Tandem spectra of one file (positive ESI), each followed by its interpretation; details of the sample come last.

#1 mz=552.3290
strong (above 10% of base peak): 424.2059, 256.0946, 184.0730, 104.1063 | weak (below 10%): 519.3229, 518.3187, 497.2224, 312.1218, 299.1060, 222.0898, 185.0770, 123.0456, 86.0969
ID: A weak lead: LPC 18:2;O2, C26H50NO9P, [M+H]+. Retention time: 6.0 min.
Peak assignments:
- 312.1218: C11H23NO7P+
- 256.0946: C8H19NO6P+
- 222.0898: C8H17NO4P+
- 184.0730: C5H15NO4P+
- 104.1063: C5H14NO+
- 86.0969: C5H12N+

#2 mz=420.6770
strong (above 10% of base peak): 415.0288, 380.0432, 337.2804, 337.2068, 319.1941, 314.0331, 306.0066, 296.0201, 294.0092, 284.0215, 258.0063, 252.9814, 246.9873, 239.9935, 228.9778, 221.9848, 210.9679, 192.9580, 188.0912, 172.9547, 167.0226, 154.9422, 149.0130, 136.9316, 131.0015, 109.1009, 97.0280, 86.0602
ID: Low-mass fragments fit 109.1009 C8H13+, 97.0280 C5H5O2+, 86.0602 C4H8NO+. Retention time: 6.5 min.

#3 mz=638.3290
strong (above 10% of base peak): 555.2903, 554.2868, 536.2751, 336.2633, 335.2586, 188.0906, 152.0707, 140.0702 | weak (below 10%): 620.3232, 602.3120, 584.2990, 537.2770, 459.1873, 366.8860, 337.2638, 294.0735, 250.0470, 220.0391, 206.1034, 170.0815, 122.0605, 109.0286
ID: Tentatively Hexosyl LPE 18:3, CCC=CCC=CCC=CCCCCCCCC(=O)OC(CO)COP(=O)(O)OCCNC1OC(CO)C(O)C(O)C1O or a related isomer (C29H52NO12P, [M+H]+). Class: Glycerophospholipids. Retention time: 6.4 min.
Peak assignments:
- 584.2990: C29H47NO9P+ (loss of 3 H2O)
- 554.2868: C28H45NO8P+ (loss of CH8O4)
- 536.2751: C25H45O10P+•
- 335.2586: C21H35O3+
- 294.0735: C10H17NO7P+
- 250.0470: C8H13NO6P+
- 206.1034: C8H16NO5+
- 170.0815: C8H12NO3+
- 152.0707: C8H10NO2+
- 140.0702: C7H10NO2+
- 122.0605: C7H8NO+
Candidates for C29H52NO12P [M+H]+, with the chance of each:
- Hexosyl LPE 18:3, CCC=CCC=CCC=CCCCCCCCC(=O)OC(CO)COP(=O)(O)OCCNC1OC(CO)C(O)C(O)C1O: 19%
- CCC=CCC=CCC=CCCCCCCCC(=O)OCC(O)COP(=O)(O)OCCNCC1(O)OCC(O)C(O)C1O (in silico): 7%
- CCC=CCC=CCC=CCCCCCCCC(=O)OC(CO)COP(=O)(O)OCCNCC1(O)OCC(O)C(O)C1O (in silico): 4%
- something else: 70%

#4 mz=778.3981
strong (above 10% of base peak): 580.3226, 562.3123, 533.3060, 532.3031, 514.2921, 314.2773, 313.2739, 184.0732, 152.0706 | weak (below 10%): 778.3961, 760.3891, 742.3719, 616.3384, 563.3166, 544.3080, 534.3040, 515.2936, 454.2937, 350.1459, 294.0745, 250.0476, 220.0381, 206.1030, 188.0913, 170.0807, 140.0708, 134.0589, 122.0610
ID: Low-mass fragments fit 152.0706 C8H10NO2+, 140.0708 C7H10NO2+. Retention time: 6.7 min.

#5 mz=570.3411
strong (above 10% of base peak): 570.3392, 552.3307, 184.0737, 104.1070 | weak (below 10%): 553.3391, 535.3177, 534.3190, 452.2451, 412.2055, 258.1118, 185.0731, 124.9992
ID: A weak lead: LPC 18:1;O3, C26H52NO10P, [M+H]+. Retention time: 4.6 min.
Peak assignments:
- 570.3392: C26H53NO10P+ precursor
- 552.3307: C26H51NO9P+ (loss of H2O)
- 534.3190: C26H49NO8P+ (loss of 2 H2O)
- 184.0737: C5H15NO4P+
- 124.9992: C2H6O4P+
- 104.1070: C5H14NO+

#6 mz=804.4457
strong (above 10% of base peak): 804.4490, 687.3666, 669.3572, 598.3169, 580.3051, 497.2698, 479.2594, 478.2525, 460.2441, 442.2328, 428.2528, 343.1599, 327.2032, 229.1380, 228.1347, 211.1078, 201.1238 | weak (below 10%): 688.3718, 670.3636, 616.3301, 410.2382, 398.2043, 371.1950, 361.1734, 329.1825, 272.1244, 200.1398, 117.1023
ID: Ion C34H62N9O13+, likely [M+H]+ of C34H61N9O13; structure open. Retention time: 3.4 min.
Peak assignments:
- 804.4490: C34H62N9O13+ precursor
- 687.3666: C29H51N8O11+ (loss of C5H11NO2)
- 670.3636: C26H52N7O13+ (loss of C8H10N2)
- 669.3572: C29H49N8O10+ (loss of C5H13NO3)
- 616.3301: C26H46N7O10+ (loss of C8H16N2O3)
- 580.3051: C21H42N9O10+
- 497.2698: C21H41N2O11+
- 479.2594: C21H39N2O10+
- 460.2441: C24H34N3O6+
- 428.2528: C20H30N9O2+
- 410.2382: C18H36NO9+
- 371.1950: C17H23N8O2+
- 361.1734: C15H21N8O3+
- 343.1599: C13H27O10+
- 272.1244: C11H18N3O5+
- 228.1347: C10H18N3O3+
- 211.1078: C10H15N2O3+
- 201.1238: C9H17N2O3+
- 200.1398: C9H18N3O2+
- 117.1023: C5H13N2O+
Candidates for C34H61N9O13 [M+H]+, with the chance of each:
- CC(NC(=O)C(NC(=O)C(CO)NC(=O)C(NC(=O)C(NC(=O)C(CCC(N)=O)NC(=O)C(N)C(C)C)C(C)C)C(C)O)C(C)O)C(=O)NC(C(=O)O)C(C)C (in silico): 13%
- something else: 87%

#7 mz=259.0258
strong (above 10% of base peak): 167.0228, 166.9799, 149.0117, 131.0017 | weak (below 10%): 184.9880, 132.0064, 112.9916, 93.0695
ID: Likely metal adduct ion. Retention time: 6.1 min.

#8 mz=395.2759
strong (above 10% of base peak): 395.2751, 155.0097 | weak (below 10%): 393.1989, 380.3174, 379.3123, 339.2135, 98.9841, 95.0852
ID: Losses from the precursor: C4H8 to 339.2135. Low-mass fragments fit 95.0852 C7H11+. Retention time: 7.4 min.

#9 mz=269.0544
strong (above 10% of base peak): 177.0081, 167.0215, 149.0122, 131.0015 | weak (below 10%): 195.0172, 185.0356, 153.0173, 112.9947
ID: Likely metal adduct ion. Retention time: 5.0 min.

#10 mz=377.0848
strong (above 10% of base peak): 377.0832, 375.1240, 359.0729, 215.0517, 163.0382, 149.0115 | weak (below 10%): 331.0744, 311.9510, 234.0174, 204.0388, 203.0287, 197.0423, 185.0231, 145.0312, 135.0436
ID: Likely Chlorogenic Acid, O=C(C=Cc1ccc(O)c(O)c1)OC1CC(O)(C(=O)O)CC(O)C1O or a close isomer (C16H18O9, [M+Na]+). This scan alone may not settle the call. Retention time: 3.3 min.
Peak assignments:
- 377.0832: C16H18NaO9+ precursor
- 359.0729: C16H16NaO8+ (loss of H2O)
- 197.0423: C7H10NaO5+ (loss of C9H8O4)
- 163.0382: C9H7O3+
- 135.0436: C8H7O2+
Candidates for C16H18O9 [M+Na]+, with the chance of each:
- Chlorogenic Acid, O=C(C=Cc1ccc(O)c(O)c1)OC1CC(O)(C(=O)O)CC(O)C1O: 25%
- Cryptochlorogenic acid, O=C(C=Cc1ccc(O)c(O)c1)OC1C(O)CC(O)(C(=O)O)CC1O: 8%
- 1-Caffeoylquinic acid, O=C(C=Cc1ccc(O)c(O)c1)OC1(C(=O)O)CC(O)C(O)C(O)C1: 6%
- O=C(C=Cc1ccc(O)c(O)c1)OC1CCCC(O)(C(=O)O)C1(O)O: 3%
- O=C(C=Cc1ccc(O)c(O)c1)OC1CC(C(=O)O)C(O)C(O)C1O: 3%
- something else: 55%

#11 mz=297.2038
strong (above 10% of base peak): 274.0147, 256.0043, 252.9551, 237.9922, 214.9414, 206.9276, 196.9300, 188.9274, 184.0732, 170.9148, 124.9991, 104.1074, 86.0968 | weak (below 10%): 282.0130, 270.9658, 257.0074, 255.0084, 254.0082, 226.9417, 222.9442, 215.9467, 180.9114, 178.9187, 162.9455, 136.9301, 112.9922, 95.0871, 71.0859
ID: Low-mass fragments fit 104.1074 C5H14NO+, 86.0968 C5H12N+, 71.0859 C5H11+. Retention time: 7.0 min.

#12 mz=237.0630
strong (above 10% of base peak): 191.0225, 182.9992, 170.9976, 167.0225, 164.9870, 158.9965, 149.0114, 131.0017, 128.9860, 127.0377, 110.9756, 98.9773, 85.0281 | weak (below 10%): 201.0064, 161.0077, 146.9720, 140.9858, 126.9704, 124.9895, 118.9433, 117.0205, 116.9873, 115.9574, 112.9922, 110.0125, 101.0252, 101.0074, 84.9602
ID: Low-mass fragments fit 85.0281 C4H5O2+. Retention time: 0.4 min.

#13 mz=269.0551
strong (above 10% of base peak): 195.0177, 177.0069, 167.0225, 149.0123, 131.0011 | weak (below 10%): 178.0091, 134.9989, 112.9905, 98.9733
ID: Likely metal adduct ion. Retention time: 5.6 min.

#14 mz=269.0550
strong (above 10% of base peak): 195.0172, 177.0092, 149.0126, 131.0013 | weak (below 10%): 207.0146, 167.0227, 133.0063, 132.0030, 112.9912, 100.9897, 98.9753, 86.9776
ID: Likely metal adduct ion. Retention time: 4.2 min.

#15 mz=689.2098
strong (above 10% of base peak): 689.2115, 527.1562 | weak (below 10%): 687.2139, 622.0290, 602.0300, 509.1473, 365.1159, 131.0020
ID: Losses from the precursor: C6H10O5 to 527.1562, C6H12O6 to 509.1473. Retention time: 0.8 min.

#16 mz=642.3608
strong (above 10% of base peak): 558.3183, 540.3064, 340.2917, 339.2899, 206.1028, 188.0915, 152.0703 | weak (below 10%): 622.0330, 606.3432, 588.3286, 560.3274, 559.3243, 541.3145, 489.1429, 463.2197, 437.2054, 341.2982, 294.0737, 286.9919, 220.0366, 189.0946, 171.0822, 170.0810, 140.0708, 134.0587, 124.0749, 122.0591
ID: Low-mass fragments fit 152.0703 C8H10NO2+, 140.0708 C7H10NO2+. Retention time: 7.0 min.

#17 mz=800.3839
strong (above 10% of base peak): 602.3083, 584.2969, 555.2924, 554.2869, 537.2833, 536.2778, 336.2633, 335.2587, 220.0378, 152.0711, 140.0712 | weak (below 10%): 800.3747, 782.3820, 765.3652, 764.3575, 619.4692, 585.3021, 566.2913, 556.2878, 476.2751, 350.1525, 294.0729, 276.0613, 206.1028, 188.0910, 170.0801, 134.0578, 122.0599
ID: Low-mass fragments fit 152.0711 C8H10NO2+, 140.0712 C7H10NO2+, 122.0599 C7H8NO+. Retention time: 6.2 min.

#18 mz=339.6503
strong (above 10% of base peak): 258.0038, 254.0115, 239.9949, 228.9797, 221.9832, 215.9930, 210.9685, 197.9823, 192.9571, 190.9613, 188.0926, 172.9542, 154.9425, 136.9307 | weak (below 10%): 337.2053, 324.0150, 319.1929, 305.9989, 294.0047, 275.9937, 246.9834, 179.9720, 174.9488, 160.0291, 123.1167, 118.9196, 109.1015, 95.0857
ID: Low-mass fragments fit 123.1167 C9H15+, 109.1015 C8H13+, 95.0857 C7H11+. Retention time: 6.7 min.

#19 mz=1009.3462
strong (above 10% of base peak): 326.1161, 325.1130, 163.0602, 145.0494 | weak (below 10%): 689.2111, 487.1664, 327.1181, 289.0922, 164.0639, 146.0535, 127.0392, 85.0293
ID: Low-mass fragments fit 163.0602 C6H11O5+, 145.0494 C6H9O4+, 127.0392 C6H7O3+. Retention time: 0.3 min.

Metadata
Source given for the study: food metagenome
Instrument: maXis
Preparation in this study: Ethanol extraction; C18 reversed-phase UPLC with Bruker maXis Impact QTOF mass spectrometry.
Sample metadata: material: food; extract: ethanol; method: C18 RP-UPLC, Bruker maXis Impact QTOF
Dataset: ONR - Human Diet - QTOF
